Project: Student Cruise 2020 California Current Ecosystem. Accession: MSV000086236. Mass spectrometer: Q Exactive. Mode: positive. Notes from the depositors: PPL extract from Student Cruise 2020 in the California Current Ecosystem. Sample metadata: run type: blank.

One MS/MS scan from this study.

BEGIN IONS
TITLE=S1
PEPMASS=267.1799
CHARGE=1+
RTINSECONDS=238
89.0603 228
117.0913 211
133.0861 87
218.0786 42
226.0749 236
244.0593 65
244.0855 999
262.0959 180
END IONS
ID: The ion is C12H27O6+. This scan alone may not settle the call. Much of the strong signal is not assigned to this ion.
